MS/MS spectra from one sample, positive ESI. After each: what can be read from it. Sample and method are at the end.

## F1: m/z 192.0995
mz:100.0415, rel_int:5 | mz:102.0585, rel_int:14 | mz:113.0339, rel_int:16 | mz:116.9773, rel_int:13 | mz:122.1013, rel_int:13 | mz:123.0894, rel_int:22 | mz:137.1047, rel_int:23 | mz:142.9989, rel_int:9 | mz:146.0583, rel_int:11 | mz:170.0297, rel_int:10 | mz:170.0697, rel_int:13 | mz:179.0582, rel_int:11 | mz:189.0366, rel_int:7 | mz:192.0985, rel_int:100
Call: Neutral losses: C2H6O to 146.0583. No formula scored well. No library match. Elutes at 1.8 min.

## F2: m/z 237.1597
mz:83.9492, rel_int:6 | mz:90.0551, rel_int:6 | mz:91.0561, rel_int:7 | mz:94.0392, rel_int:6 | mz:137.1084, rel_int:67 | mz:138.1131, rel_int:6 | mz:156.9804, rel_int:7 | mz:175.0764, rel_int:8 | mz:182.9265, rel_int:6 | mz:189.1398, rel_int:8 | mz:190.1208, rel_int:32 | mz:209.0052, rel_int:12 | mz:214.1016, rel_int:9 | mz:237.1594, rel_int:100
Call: Best ion formula, uncertain: C13H21N2O2+. Elutes at 1.8 min.

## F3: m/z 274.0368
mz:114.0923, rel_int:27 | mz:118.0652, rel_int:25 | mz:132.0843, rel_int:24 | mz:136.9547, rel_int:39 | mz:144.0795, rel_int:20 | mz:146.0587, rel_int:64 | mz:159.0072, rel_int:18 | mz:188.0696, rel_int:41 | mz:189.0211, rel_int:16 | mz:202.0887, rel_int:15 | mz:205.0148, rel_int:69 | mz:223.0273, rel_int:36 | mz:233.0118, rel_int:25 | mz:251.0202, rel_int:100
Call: Fragments with one fitting formula: 118.0652 C8H8N+. No formula scored well. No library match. Elutes at 1.8 min.

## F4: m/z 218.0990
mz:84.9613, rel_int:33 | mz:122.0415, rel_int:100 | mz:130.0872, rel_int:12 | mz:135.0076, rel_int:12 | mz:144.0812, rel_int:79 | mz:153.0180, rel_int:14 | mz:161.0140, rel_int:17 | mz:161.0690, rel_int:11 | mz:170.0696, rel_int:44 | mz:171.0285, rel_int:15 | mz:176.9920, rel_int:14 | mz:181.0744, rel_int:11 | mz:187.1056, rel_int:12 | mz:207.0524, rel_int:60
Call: Fragments with one fitting formula: 144.0812 C10H10N+. No formula scored well. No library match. Elutes at 1.8 min.

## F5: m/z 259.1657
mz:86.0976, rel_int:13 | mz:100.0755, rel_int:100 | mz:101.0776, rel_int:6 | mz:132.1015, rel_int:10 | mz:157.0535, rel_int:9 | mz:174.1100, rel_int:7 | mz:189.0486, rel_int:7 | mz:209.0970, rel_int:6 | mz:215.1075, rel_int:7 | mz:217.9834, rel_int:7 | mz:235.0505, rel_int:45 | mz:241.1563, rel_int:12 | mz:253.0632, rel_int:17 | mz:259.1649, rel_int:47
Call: Ion C12H23N2O4+, likely [M+H]+ of C12H22N2O4; structure open. Elutes at 1.8 min.
Annotated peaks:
  m/z 100.0755 C5H10NO+
  m/z 132.1015 C6H14NO2+
  m/z 259.1649 C12H23N2O4+ precursor

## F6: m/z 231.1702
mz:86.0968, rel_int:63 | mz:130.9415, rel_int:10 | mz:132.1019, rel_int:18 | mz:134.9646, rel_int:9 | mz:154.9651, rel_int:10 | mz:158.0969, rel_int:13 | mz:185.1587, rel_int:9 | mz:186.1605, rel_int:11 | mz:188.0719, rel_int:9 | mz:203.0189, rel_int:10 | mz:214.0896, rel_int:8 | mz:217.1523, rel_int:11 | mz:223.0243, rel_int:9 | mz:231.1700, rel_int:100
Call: Best ion formula, uncertain: C11H23N2O3+. Elutes at 1.8 min.

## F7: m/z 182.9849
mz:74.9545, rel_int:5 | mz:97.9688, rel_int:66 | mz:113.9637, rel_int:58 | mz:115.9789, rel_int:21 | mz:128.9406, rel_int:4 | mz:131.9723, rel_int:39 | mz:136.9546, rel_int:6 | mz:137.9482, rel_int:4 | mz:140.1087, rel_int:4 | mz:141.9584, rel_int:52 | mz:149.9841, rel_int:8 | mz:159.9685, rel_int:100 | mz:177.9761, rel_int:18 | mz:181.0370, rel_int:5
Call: Reads as inorganic or metal-containing ion. Elutes at 1.8 min.

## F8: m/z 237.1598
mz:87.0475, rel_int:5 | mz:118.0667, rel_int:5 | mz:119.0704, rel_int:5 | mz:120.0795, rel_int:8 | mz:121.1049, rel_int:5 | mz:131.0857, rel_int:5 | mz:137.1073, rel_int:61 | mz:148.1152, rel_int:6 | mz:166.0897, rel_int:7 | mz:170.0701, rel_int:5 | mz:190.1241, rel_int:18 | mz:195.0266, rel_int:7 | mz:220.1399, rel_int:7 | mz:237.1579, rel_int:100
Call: Fragments with one fitting formula: 137.1073 C8H13N2+, 131.0857 C10H11+. No formula scored well. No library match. Elutes at 1.8 min.

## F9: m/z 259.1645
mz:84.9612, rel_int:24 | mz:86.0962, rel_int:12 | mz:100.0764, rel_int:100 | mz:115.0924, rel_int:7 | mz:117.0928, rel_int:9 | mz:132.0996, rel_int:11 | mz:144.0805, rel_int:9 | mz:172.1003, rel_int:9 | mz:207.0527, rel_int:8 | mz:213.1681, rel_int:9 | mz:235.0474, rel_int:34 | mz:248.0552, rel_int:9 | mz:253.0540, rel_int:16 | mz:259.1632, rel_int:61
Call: Fragments with one fitting formula: 100.0764 C5H10NO+, 86.0962 C5H12N+. No formula scored well. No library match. Elutes at 1.8 min.

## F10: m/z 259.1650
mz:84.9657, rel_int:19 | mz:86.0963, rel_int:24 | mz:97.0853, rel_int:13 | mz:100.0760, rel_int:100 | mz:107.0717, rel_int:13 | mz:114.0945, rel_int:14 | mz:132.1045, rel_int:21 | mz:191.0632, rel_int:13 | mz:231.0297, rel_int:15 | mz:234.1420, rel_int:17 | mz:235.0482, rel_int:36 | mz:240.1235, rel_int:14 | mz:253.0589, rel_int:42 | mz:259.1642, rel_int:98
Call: Ion C12H23N2O4+, likely [M+H]+ of C12H22N2O4; structure open. Elutes at 1.8 min.

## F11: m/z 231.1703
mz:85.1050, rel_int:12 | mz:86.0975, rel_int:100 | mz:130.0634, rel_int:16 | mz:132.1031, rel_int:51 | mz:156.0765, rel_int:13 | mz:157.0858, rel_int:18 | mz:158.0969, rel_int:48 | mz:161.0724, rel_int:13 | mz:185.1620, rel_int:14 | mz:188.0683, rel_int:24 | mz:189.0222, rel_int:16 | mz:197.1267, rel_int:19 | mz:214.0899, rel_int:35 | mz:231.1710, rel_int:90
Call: Best ion formula, uncertain: C11H23N2O3+. Elutes at 1.8 min.

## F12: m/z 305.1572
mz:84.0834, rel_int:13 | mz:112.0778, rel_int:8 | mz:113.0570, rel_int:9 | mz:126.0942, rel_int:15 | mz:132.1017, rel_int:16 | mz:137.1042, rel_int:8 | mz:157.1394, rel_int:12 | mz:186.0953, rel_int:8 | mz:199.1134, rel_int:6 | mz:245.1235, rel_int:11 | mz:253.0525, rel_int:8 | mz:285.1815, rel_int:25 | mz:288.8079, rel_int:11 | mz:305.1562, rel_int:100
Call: Best ion formula, uncertain: C12H26NaO7+. Another ion of the same compound would help confirm this. Much of the strong signal is not assigned to this ion. Elutes at 1.8 min.

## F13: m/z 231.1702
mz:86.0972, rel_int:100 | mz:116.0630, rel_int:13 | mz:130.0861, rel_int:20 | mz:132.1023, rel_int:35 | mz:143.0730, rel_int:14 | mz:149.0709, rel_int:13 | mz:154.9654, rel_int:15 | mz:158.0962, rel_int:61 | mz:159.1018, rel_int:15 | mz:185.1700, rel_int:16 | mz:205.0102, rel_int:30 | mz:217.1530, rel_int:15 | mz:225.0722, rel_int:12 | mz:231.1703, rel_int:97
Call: Ion C11H23N2O3+, likely [M+H]+ of C11H22N2O3; structure open. Elutes at 1.8 min.

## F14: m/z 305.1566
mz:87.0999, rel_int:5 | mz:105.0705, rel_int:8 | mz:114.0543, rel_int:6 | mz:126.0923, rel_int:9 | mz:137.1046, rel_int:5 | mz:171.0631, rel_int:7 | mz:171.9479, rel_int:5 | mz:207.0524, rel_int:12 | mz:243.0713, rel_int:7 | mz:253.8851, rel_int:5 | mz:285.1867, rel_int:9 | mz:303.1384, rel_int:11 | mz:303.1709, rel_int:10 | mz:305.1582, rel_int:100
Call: Best ion formula, uncertain: C12H26NaO7+. Another ion of the same compound would help confirm this. Elutes at 1.9 min.

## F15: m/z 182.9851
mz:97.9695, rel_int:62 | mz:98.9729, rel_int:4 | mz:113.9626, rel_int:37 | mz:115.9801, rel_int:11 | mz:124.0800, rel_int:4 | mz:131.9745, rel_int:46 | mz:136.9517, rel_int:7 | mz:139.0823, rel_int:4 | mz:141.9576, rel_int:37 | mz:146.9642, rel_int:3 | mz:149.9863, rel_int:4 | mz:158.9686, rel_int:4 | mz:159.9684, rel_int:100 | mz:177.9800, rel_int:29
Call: Reads as inorganic or metal-containing ion. Elutes at 1.9 min.

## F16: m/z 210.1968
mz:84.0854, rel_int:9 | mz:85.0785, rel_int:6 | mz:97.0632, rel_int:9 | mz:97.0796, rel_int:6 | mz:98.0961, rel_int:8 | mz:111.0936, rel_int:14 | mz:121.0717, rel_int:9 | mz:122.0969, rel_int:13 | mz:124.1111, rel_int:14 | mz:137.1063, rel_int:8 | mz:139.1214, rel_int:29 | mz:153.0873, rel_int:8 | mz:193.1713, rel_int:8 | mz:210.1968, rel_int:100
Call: Best ion formula, uncertain: C12H24N3+. A better scan would help confirm this. Elutes at 1.9 min.

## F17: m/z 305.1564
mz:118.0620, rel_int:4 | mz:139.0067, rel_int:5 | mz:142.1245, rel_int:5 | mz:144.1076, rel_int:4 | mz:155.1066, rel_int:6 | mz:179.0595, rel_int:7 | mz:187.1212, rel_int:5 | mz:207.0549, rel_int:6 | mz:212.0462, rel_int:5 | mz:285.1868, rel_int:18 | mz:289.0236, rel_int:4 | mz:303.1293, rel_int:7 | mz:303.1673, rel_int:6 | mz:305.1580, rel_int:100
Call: Best ion formula, uncertain: C12H26NaO7+. Another ion of the same compound would help confirm this. Elutes at 1.9 min.

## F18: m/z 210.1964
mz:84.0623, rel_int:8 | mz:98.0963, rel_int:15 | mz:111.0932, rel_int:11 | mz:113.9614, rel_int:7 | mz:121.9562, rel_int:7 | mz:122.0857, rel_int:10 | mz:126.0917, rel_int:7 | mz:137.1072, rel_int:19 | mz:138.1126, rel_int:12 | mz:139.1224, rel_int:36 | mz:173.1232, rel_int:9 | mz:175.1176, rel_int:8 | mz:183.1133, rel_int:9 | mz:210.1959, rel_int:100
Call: Ion C12H24N3+, likely [M+H]+ of C12H23N3; structure open. Elutes at 1.9 min.

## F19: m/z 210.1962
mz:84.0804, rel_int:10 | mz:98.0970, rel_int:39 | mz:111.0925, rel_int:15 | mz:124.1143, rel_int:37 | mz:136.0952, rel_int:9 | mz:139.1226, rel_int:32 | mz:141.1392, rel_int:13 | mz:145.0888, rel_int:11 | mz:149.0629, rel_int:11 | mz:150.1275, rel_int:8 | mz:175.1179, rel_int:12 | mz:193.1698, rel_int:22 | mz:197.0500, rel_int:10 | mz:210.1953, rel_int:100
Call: Best ion formula, uncertain: C12H24N3+. Elutes at 1.9 min.

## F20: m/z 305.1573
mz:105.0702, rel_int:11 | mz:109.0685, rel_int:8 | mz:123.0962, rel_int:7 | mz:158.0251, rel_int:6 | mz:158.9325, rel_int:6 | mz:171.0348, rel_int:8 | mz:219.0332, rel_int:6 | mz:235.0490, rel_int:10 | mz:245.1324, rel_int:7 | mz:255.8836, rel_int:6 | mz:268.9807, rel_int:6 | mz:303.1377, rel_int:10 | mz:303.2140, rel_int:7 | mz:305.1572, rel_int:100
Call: Composition C12H26NaO7+; not identified further. Another ion of the same compound would help confirm this. Elutes at 1.9 min.

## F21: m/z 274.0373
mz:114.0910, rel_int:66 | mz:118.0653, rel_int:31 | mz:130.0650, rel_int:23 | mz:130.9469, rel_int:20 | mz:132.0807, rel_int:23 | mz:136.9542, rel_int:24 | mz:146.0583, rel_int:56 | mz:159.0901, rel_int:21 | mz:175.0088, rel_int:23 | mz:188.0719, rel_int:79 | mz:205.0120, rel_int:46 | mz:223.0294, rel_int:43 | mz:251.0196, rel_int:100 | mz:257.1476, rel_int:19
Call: Fragments with one fitting formula: 132.0807 C9H10N+, 130.0650 C9H8N+, 118.0653 C8H8N+. No formula scored well. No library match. Elutes at 1.9 min.

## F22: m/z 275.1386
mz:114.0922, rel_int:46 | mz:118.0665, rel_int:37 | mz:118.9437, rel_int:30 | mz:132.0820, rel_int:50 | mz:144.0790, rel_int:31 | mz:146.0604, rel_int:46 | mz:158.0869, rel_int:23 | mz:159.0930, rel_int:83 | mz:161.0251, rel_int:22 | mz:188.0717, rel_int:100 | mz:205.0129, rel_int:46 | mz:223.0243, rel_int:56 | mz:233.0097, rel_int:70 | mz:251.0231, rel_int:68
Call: Ion C15H19N2O3+, likely [M+H]+ of C15H18N2O3; structure open. Much of the strong signal is not assigned to this ion. Elutes at 1.9 min.

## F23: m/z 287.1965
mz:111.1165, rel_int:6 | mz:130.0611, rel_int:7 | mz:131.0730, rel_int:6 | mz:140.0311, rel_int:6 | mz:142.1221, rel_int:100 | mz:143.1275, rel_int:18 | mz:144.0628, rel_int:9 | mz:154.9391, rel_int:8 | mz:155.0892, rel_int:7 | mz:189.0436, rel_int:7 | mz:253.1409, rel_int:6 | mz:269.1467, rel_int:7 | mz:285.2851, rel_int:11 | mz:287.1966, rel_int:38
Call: Ion C14H27N2O4+, likely [M+H]+ of C14H26N2O4; structure open. Elutes at 1.9 min.
Annotated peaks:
  m/z 111.1165 C8H15+
  m/z 142.1221 C8H16NO+
  m/z 287.1966 C14H27N2O4+ precursor

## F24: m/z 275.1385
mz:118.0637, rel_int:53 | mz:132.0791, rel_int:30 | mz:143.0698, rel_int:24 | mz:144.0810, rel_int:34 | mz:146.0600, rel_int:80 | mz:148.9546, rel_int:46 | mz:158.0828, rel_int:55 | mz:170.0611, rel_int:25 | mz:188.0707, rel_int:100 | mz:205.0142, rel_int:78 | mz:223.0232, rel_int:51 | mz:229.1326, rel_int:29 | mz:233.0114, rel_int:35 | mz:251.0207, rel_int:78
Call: Ion C15H19N2O3+, likely [M+H]+ of C15H18N2O3; structure open. Much of the strong signal is not assigned to this ion. Elutes at 1.9 min.

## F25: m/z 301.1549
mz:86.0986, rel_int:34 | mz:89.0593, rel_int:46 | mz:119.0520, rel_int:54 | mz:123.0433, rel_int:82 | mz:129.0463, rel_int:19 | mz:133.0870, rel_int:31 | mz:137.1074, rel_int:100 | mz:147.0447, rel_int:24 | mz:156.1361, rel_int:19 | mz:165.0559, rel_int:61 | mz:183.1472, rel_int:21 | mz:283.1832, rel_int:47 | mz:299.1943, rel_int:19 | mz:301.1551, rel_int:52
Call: Ion C17H21N2O3+, likely [M+H]+ of C17H20N2O3; structure open. Elutes at 1.9 min.

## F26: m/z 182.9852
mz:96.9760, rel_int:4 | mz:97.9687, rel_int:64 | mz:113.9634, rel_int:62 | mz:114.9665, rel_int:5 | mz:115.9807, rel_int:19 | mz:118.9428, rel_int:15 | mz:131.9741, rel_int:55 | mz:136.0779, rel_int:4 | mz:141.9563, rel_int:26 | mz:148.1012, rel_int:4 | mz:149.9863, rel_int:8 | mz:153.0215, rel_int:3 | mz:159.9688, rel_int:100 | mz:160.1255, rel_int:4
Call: Reads as inorganic or metal-containing ion. Elutes at 1.9 min.

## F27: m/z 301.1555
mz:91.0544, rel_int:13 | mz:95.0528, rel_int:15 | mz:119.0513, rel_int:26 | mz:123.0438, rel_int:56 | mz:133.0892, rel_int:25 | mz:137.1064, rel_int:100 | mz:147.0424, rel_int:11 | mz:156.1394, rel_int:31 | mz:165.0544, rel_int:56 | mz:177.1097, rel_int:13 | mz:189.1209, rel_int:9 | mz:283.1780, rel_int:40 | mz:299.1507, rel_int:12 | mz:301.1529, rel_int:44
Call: Ion C17H21N2O3+, likely [M+H]+ of C17H20N2O3; structure open. A better scan would help confirm this. Elutes at 2.0 min.
Annotated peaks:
  m/z 91.0544 C7H7+
  m/z 123.0438 C7H7O2+
  m/z 133.0892 C9H11N+•
  m/z 137.1064 C8H13N2+
  m/z 165.0544 C9H9O3+

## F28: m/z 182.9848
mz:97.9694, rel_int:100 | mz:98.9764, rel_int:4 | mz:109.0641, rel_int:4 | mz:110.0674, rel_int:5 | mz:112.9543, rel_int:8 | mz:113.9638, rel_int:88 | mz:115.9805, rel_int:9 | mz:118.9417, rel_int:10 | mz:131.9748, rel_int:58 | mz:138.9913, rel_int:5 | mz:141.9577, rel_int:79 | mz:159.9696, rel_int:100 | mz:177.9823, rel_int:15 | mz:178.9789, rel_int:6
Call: Reads as inorganic or metal-containing ion. Elutes at 2.0 min.

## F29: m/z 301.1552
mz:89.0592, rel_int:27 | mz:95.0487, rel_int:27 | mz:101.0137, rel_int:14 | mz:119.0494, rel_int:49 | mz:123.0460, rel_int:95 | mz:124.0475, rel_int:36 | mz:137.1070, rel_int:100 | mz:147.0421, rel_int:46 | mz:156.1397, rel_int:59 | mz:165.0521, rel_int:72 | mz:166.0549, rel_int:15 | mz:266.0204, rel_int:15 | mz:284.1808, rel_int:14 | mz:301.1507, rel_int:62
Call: Fragments with one fitting formula: 137.1070 C8H13N2+, 89.0592 C4H9O2+. No formula scored well. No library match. Elutes at 2.0 min.

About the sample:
Source: Homo sapiens
Instrument: maXis
Sample: method: maXis QTOF LC-MS
Title: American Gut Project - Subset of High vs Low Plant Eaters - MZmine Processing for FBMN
Tags: Metabolomics, Feature Based Molecular Networking
Accession: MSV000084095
